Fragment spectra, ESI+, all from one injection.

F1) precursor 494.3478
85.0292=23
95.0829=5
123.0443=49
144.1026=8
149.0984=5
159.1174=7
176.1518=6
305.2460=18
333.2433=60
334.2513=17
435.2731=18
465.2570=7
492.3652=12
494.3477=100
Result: Ion formula probably C28H48NO6+. This scan alone may not settle the call. Estimated probability 0.74. RT 358 s.

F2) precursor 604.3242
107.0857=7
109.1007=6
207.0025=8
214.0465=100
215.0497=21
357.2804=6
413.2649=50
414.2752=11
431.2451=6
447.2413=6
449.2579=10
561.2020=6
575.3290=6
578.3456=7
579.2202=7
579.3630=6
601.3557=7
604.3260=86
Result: Ion formula probably C34H47NNaO7+. Estimated probability 0.64. RT 396 s.
Structure candidates for C34H47NO7 [M+Na]+, most likely first: CC(CCC(=O)O)C1CCC2C3C(O)CC4CC(OC(=O)CC5C(=O)Nc6ccccc65)CCC4(C)C3CC(O)C12C (in silico), p=23%; not listed, p=77%

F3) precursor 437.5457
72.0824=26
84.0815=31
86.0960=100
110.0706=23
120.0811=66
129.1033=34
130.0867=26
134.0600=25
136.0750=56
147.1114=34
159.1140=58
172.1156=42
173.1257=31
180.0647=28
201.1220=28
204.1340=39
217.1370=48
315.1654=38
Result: Small ions: 130.0867 C6H12NO2+, 120.0811 C8H10N+, 86.0960 C5H12N+. RT 221 s.

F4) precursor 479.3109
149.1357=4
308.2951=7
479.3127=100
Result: Ion formula probably C29H44NaO4+. This ion alone may not settle the call. RT 420 s.

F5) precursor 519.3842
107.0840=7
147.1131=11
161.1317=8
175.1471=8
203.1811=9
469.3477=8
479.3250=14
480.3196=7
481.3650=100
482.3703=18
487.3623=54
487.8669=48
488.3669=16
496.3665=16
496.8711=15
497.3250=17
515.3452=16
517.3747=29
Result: Small ions: 147.1131 C6H15N2O2+. RT 465 s.

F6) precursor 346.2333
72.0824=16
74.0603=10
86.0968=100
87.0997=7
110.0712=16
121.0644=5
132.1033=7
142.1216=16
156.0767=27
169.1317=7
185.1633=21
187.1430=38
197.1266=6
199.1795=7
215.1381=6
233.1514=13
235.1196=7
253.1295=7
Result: Likely formula C16H31N3O5 ([M+H]+, ion C16H32N3O5+). Class: Polypeptides. This scan alone may not settle the call. Estimated probability 0.93. RT 229 s.
Structure candidates for C16H31N3O5 [M+H]+, most likely first: Thr-Ile-Leu, CCC(C)C(NC(=O)C(N)C(C)O)C(=O)NC(CC(C)C)C(=O)O, p=9%; Thr-Ile-Ile, CCC(C)C(NC(=O)C(NC(=O)C(N)C(C)O)C(C)CC)C(=O)O, p=7%; Thr-Leu-Ile, CCC(C)C(NC(=O)C(CC(C)C)NC(=O)C(N)C(C)O)C(=O)O, p=5%; Thr-Leu-Leu, CC(C)CC(NC(=O)C(CC(C)C)NC(=O)C(N)C(C)O)C(=O)O, p=4%; not listed, p=75%

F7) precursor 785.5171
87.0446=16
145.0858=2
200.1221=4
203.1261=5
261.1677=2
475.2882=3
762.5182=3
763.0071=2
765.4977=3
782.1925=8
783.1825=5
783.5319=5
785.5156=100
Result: Small ions: 145.0858 C7H13O3+, 87.0446 C4H7O2+. RT 616 s.

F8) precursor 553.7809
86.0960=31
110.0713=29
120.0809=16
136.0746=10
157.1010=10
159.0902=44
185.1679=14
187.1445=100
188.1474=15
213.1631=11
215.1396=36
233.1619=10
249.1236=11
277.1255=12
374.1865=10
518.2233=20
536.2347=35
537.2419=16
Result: Small ions: 157.1010 C12H13+, 120.0809 C8H10N+, 110.0713 C5H8N3+, 86.0960 C5H12N+. RT 273 s.

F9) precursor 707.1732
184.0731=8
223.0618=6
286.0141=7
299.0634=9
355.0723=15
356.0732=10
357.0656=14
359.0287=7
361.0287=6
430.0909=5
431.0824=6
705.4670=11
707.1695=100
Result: Reads as siloxane background ion. Estimated probability 0.95. RT 590 s.

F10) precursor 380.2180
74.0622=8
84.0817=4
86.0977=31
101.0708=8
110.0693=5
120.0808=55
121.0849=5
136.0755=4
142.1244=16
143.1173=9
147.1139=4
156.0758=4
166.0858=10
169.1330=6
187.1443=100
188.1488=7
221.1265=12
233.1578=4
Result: Tentatively Thr-Ile-Phe, CCC(C)C(NC(=O)C(N)C(C)O)C(=O)NC(Cc1ccccc1)C(=O)O or a related isomer (C19H29N3O5, [M+H]+). Class: Polypeptides. Estimated probability 0.52. RT 237 s.
Structure candidates for C19H29N3O5 [M+H]+, most likely first: Thr-Ile-Phe, CCC(C)C(NC(=O)C(N)C(C)O)C(=O)NC(Cc1ccccc1)C(=O)O, p=44%; Thr-Leu-Phe, CC(C)CC(NC(=O)C(N)C(C)O)C(=O)NC(Cc1ccccc1)C(=O)O, p=7%; not listed, p=49%

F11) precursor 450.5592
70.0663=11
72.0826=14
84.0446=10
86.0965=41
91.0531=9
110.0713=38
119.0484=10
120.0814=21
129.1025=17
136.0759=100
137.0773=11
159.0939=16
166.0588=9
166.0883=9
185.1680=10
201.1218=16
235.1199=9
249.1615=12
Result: Small ions: 136.0759 C8H10NO+, 129.1025 C6H13N2O+, 120.0814 C8H10N+, 110.0713 C5H8N3+, 86.0965 C5H12N+, 84.0446 C4H6NO+. RT 212 s.

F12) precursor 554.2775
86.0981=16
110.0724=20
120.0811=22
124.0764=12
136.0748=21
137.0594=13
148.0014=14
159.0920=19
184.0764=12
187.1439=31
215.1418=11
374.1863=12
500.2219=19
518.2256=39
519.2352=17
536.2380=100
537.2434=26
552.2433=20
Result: Small ions: 159.0920 C10H11N2+, 124.0764 C7H10NO+, 120.0811 C8H10N+. RT 275 s.

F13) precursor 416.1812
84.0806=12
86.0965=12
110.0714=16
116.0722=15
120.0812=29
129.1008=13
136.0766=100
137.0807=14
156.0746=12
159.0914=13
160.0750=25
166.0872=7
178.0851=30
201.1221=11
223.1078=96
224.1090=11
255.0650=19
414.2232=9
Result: Tentatively Glu-Val-Phe, CC(C)C(NC(=O)C(N)CCC(=O)O)C(=O)NC(Cc1ccccc1)C(=O)O or a related isomer (C19H27N3O6, [M+Na]+). This ion alone may not settle the call. Estimated probability 0.54. RT 224 s.

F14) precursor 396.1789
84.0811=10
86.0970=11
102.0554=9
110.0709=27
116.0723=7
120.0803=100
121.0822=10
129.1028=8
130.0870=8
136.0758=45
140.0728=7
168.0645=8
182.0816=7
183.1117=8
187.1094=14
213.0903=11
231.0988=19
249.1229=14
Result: Ion formula probably C18H26N3O7+. Estimated probability 0.70. RT 194 s.

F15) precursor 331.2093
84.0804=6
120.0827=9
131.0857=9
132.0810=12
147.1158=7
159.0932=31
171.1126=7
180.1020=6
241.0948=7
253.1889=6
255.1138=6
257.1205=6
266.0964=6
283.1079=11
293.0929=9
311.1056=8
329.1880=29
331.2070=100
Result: Small ions: 171.1126 C8H15N2O2+, 132.0810 C9H10N+, 131.0857 C10H11+, 84.0804 C5H10N+. RT 267 s.

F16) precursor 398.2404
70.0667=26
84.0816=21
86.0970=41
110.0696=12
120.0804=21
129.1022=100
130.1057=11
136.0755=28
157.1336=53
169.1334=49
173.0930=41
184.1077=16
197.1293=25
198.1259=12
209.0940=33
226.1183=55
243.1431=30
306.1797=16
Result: Small ions: 169.1334 C9H17N2O+, 157.1336 C8H17N2O+, 136.0755 C8H10NO+, 129.1022 C6H13N2O+, 120.0804 C8H10N+, 86.0970 C5H12N+. RT 197 s.

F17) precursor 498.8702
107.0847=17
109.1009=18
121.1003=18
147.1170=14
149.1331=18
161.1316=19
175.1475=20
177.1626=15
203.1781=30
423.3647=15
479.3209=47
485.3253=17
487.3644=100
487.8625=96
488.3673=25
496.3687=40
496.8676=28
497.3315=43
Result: Small ions: 149.1331 C11H17+, 147.1170 C11H15+, 109.1009 C8H13+. RT 460 s.

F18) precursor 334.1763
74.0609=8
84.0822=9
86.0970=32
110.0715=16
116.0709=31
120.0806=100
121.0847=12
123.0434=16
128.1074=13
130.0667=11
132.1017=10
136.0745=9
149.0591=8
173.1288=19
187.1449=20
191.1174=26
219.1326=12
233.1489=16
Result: Ion formula probably C17H24N3O4+. This ion alone may not settle the call. Estimated probability 0.54. RT 211 s.

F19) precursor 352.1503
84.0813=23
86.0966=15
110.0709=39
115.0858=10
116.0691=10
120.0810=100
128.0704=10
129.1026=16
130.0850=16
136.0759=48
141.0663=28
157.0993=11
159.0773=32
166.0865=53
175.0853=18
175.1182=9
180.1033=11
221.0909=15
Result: Small ions: 141.0663 C6H9N2O2+, 136.0759 C8H10NO+, 129.1026 C6H13N2O+, 128.0704 C6H10NO2+, 120.0810 C8H10N+, 110.0709 C5H8N3+, 86.0966 C5H12N+, 84.0813 C5H10N+. RT 196 s.

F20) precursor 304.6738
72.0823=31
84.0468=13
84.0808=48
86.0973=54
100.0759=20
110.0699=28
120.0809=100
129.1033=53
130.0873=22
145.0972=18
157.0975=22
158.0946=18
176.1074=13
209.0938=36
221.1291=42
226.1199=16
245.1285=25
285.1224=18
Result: Small ions: 100.0759 C5H10NO+, 84.0808 C5H10N+. RT 191 s.

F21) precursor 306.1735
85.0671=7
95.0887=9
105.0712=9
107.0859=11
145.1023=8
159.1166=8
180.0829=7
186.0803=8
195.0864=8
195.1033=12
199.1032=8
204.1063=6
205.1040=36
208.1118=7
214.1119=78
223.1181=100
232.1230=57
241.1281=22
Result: Small ions: 159.1166 C12H15+, 107.0859 C8H11+. RT 339 s.

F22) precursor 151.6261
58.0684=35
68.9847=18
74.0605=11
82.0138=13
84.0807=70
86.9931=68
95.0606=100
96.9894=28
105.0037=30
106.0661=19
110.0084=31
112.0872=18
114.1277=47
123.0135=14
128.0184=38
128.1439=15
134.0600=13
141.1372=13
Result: Unassigned. RT 17 s.

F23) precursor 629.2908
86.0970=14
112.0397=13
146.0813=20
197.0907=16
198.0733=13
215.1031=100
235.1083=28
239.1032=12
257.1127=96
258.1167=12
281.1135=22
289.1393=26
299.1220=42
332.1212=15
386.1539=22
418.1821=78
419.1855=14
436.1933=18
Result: Ranked ion formulas (unconfirmed): C29H45N2O13+ (93% of fragment height). Small ions: 146.0813 C6H12NO3+, 112.0397 C5H6NO2+, 86.0970 C5H12N+. RT 227 s.

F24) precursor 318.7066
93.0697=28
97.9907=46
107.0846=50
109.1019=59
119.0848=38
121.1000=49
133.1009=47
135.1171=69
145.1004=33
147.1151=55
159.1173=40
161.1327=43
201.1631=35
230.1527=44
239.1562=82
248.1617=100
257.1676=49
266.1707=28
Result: Small ions: 109.1019 C8H13+, 93.0697 C7H9+. RT 409 s.

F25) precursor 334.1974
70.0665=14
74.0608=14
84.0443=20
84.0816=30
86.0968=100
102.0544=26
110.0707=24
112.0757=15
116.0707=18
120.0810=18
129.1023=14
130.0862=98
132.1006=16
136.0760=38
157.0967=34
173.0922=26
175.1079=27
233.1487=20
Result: Ranked ion formulas (unconfirmed): C14H28N3O6+ (83% of fragment height). Small ions: 173.0922 C7H13N2O3+, 136.0760 C8H10NO+, 130.0862 C6H12NO2+, 116.0707 C5H10NO2+, 110.0707 C5H8N3+, 102.0544 C4H8NO2+, 86.0968 C5H12N+, 84.0443 C4H6NO+. RT 191 s.

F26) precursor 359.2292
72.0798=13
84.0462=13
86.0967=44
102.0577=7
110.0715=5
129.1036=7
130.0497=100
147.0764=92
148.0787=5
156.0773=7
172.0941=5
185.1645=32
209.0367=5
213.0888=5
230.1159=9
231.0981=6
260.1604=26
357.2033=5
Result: Tentatively Val-Ile-Gln, CCC(C)C(NC(=O)C(N)C(C)C)C(=O)NC(CCC(N)=O)C(=O)O or a related isomer (C16H30N4O5, [M+H]+). Class: Polypeptides. Estimated probability 0.50. RT 173 s.
Structure candidates for C16H30N4O5 [M+H]+, most likely first: Val-Leu-Gln, CC(C)CC(NC(=O)C(N)C(C)C)C(=O)NC(CCC(N)=O)C(=O)O, p=30%; Val-Ile-Gln, CCC(C)C(NC(=O)C(N)C(C)C)C(=O)NC(CCC(N)=O)C(=O)O, p=11%; not listed, p=59%

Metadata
Sample origin: Mus musculus
Acquired on: maXis
Preparation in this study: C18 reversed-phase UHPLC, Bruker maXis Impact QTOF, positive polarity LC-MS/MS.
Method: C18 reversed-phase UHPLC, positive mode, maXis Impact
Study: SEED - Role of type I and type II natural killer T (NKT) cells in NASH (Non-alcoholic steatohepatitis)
Keywords: metabolomics, Non-alcoholic steatohepatitis
